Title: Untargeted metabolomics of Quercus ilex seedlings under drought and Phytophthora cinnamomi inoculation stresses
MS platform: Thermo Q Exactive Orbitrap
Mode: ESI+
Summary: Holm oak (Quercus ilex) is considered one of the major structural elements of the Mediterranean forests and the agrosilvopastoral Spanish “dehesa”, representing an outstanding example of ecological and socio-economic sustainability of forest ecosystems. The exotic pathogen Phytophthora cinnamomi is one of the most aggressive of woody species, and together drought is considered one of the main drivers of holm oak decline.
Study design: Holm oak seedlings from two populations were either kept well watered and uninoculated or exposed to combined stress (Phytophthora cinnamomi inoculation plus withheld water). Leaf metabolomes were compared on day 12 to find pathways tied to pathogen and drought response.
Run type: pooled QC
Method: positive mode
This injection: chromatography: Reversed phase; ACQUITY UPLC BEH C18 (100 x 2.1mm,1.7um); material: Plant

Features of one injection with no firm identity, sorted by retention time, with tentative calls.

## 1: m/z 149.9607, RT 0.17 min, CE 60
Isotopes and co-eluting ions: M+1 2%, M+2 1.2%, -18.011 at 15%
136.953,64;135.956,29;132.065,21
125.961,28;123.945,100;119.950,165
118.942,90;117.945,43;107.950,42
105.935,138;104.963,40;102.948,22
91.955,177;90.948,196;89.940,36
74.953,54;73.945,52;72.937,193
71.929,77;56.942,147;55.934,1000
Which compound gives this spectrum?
Reads as inorganic or metal-containing ion. Estimated probability 0.80.

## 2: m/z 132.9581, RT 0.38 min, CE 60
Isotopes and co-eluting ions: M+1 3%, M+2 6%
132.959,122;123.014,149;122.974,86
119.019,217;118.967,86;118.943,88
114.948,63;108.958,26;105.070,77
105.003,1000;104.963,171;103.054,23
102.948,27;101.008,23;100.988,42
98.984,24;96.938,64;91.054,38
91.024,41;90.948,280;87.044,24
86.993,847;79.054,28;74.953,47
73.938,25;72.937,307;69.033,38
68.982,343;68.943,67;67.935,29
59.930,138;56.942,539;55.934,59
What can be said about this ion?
Reads as inorganic or metal-containing ion. This scan alone may not settle the call. Estimated probability 0.78.

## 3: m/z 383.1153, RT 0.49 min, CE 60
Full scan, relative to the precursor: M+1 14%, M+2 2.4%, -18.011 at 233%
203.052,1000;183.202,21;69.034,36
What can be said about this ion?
Best ion formula, uncertain: C12H24NaO12+. Estimated probability 0.51.
Annotated peaks: 203.052: C6H12NaO6+

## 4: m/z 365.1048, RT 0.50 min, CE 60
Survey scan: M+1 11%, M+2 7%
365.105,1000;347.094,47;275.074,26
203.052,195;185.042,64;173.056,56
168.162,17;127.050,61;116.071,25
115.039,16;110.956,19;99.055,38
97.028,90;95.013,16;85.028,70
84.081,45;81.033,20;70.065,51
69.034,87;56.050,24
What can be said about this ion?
Losses from the precursor: H2O to 347.094, C6H10O5 to 203.052, C6H12O6 to 185.042. Small ions: 127.050 C5H7N2O2+, 116.071 C5H10NO2+, 115.039 C5H7O3+, 99.055 C4H7N2O+, 97.028 C5H5O2+, 95.013 C5H3O2+, 85.028 C4H5O2+, 84.081 C5H10N+, 81.033 C5H5O+, 70.065 C4H8N+, 69.034 C4H5O+, 56.050 C3H6N+. Possible markers: 84.081 (lysine or pipecolate immonium), 70.065 (proline immonium).

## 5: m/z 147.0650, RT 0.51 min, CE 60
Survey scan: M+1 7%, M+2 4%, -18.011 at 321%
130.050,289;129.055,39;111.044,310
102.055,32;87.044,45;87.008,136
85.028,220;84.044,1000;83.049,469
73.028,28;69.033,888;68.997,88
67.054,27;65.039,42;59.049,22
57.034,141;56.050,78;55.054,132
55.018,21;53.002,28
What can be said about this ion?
The ion is C6H11O4+. May be an in-source fragment. Estimated probability 1.00.
Annotated peaks: 55.054: C4H7+ (C2H4O4 lost); 57.034: C3H5O+ (C3H6O3 lost); 65.039: C5H5+ (CH6O4 lost); 68.997: C3HO2+ (C3H10O2 lost); 69.033: C4H5O+ (C2H6O3 lost); 83.049: C5H7O+ (CH2O2 + H2O lost); 85.028: C4H5O2+ (C2H6O2 lost); 87.008: C3H3O3+ (C3H8O lost); 87.044: C4H7O2+ (C2H4O2 lost); 111.044: C6H7O2+ (2 H2O lost)

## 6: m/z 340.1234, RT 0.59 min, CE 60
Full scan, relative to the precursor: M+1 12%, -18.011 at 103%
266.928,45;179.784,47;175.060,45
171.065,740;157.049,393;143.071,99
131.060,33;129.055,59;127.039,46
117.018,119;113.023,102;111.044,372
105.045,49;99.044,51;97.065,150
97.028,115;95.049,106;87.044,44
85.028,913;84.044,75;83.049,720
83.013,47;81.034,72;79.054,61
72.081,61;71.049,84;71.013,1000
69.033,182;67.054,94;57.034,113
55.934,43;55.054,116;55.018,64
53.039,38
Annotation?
Likely formula C12H18O10 ([M+NH4]+, ion C12H22NO10+). Estimated probability 0.74.
Possible structures for C12H18O10 [M+NH4]+ (probability): Lepidimoic acid, CC1OC(O)C(OC2OC(C(=O)O)=CC(O)C2O)C(O)C1O, p=0.17; CC(O)C(O)C(O)C(C=O)OC1OC(C(=O)O)=CC(O)C1O, p=0.03; other, p=0.80
Annotated peaks: 55.018: C3H3O+; 55.054: C4H7+; 57.034: C3H5O+; 67.054: C5H7+; 69.033: C4H5O+; 71.013: C3H3O2+; 71.049: C4H7O+; 79.054: C6H7+; 81.034: C5H5O+; 83.013: C4H3O2+; 83.049: C5H7O+; 85.028: C4H5O2+; 87.044: C4H7O2+; 95.049: C6H7O+; 97.028: C5H5O2+; 97.065: C6H9O+; 99.044: C5H7O2+; 111.044: C6H7O2+; 113.023: C5H5O3+; 117.018: C4H5O4+; 127.039: C6H7O3+; 129.055: C6H9O3+; 143.071: C7H11O3+; 157.049: C7H9O4+; 171.065: C8H11O4+; 175.060: C7H11O5+

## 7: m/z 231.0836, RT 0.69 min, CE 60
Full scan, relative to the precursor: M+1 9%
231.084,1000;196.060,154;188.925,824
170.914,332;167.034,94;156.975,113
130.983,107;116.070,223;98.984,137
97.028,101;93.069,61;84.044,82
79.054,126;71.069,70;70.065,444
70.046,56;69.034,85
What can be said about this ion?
Small ions: 84.044 C4H6NO+, 79.054 C6H7+, 70.065 C4H8N+, 69.034 C4H5O+. Possible markers: 70.065 (proline immonium).

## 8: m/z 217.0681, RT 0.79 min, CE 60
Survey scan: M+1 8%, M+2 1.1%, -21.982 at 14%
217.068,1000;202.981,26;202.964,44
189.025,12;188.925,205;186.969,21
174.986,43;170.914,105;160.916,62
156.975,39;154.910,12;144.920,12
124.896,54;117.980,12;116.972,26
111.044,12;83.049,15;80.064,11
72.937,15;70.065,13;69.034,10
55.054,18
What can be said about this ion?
Small ions: 70.065 C4H8N+, 55.054 C4H7+.

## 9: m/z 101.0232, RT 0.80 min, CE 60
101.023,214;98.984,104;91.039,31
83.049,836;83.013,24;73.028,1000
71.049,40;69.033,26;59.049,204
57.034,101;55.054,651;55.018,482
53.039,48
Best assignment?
Likely formula C4H4O3 ([M+H]+, ion C4H5O3+). The spectrum may be mixed.

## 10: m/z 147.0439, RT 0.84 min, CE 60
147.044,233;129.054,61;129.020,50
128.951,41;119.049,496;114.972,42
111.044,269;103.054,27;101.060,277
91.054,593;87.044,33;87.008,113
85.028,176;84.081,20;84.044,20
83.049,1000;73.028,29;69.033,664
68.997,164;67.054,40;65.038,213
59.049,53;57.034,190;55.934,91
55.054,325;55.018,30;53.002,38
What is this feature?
Best ion formula, uncertain: C9H7O2+. May be an in-source fragment. The spectrum may be mixed.

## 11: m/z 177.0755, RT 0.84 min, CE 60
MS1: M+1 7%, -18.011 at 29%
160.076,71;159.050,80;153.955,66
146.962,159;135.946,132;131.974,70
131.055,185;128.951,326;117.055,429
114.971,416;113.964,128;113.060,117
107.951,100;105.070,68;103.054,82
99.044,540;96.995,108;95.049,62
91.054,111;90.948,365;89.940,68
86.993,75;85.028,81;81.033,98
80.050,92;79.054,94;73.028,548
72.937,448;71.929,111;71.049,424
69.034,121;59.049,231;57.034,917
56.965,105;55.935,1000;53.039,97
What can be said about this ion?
Likely formula C7H12O5 ([M+H]+, ion C7H13O5+).

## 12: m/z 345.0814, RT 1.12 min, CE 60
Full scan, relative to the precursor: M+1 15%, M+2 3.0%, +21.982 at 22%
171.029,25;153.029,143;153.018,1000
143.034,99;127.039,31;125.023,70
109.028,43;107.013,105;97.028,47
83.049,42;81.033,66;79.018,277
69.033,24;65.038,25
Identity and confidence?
[M+H]+ of C14H16O10, probably Theogallin, O=C(OC1CC(O)(C(=O)O)CC(O)C1O)c1cc(O)c(O)c(O)c1. Likely class: Organooxygen compounds. Estimated probability 0.72.
Possible structures for C14H16O10 [M+H]+ (probability): Theogallin, O=C(OC1CC(O)(C(=O)O)CC(O)C1O)c1cc(O)c(O)c(O)c1, p=0.72; 4-O-Galloylquinic acid, O=C(OC1C(O)CC(O)(C(=O)O)CC1O)c1cc(O)c(O)c(O)c1, p=0.11; O=C(OC1(C(=O)O)CC(O)C(O)C(O)C1)c1cc(O)c(O)c(O)c1, p=0.10; O=C(O)C1(O)CC(O)C(O)C(O)(C(=O)c2cc(O)c(O)c(O)c2)C1, p=0.04; other, p=0.03
Annotated peaks: 79.018: C5H3O+; 81.033: C5H5O+; 83.049: C5H7O+; 97.028: C5H5O2+; 109.028: C6H5O2+; 125.023: C6H5O3+; 143.034: C6H7O4+; 153.018: C7H5O4+

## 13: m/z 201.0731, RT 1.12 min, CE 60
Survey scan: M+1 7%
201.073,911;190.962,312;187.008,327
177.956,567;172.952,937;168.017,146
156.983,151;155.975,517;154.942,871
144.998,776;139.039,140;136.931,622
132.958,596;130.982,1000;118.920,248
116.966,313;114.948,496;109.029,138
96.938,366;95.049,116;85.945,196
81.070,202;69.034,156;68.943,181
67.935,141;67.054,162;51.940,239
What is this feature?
Best ion formula, uncertain: C7H14NaO5+. Much of the strong signal is not assigned to this ion.

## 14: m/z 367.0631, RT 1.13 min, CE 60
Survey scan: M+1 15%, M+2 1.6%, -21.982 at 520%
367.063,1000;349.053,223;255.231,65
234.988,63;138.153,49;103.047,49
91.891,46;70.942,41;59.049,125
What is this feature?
Tentatively Theogallin, O=C(OC1CC(O)(C(=O)O)CC(O)C1O)c1cc(O)c(O)c(O)c1 or a related isomer (C14H16O10, [M+Na]+). This scan alone may not settle the call. Estimated probability 0.62.
Possible structures for C14H16O10 [M+Na]+ (probability): Theogallin, O=C(OC1CC(O)(C(=O)O)CC(O)C1O)c1cc(O)c(O)c(O)c1, p=0.35; other, p=0.65
Annotated peaks: 59.049: C3H7O+; 349.053: C14H14NaO9+ (H2O lost); 367.063: precursor

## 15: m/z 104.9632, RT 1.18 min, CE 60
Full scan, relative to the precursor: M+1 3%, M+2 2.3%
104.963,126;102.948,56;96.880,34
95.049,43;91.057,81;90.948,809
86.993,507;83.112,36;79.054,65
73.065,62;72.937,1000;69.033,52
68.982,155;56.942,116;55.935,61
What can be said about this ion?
Reads as inorganic or metal-containing ion. Estimated probability 0.80.

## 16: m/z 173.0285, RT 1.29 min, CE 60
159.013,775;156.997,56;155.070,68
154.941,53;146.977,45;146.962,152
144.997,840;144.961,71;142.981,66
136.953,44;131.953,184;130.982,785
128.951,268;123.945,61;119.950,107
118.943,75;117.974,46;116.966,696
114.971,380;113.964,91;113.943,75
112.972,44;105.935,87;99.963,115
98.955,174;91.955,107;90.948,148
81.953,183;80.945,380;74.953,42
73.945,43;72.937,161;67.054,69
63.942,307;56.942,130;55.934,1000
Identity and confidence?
Reads as inorganic or metal-containing ion. Estimated probability 0.80. The spectrum may be mixed.
